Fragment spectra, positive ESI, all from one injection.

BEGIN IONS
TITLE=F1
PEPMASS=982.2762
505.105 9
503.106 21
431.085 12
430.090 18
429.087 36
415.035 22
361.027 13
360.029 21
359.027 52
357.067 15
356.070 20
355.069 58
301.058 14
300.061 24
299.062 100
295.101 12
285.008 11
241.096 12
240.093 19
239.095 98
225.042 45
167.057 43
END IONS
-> Likely siloxane background ion. (p = 0.95). Retention time: 559 s.

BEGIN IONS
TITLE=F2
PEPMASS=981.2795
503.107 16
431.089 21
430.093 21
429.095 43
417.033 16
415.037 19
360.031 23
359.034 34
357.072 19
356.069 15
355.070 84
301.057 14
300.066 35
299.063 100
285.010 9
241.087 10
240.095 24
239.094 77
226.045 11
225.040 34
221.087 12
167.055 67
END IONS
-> Likely siloxane background ion. (p = 0.95). Retention time: 573 s.

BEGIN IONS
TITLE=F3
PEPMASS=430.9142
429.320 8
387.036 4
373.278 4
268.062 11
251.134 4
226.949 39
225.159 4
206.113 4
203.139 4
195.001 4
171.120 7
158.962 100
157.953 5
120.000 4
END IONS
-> Likely inorganic or metal-containing ion. (p = 0.80). Retention time: 735 s.

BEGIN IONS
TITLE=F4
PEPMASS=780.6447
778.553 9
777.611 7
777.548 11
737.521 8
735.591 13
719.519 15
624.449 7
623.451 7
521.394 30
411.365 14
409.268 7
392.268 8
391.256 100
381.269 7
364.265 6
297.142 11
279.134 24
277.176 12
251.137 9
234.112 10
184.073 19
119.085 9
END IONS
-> By mass alone: 119.085 C9H11+. Retention time: 584 s.

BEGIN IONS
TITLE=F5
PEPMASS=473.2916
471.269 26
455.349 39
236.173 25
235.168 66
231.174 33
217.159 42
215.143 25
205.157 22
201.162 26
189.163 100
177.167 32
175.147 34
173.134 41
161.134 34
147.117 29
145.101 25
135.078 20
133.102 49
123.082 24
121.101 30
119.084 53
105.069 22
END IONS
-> Tentative composition C28H41O6+. A better scan would help confirm this. Retention time: 318 s.

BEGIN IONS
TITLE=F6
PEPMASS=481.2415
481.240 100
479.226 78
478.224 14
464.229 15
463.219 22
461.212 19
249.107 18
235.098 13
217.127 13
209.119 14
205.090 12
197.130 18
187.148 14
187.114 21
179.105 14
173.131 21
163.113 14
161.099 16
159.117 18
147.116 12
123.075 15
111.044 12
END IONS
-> By mass alone: 159.117 C12H15+, 111.044 C6H7O2+. Retention time: 227 s.

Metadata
Sample origin: Atta texana
Instrument: maXis
Study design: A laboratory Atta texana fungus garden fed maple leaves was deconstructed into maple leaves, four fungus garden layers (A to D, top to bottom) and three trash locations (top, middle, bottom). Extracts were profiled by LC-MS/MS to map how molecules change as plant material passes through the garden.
Sample metadata: method: C18 reversed phase LC, maXis Q-TOF, ESI positive; extract: dichloromethane-methanol (2:1); material: fungus garden; setting: fungus garden layer D
Title: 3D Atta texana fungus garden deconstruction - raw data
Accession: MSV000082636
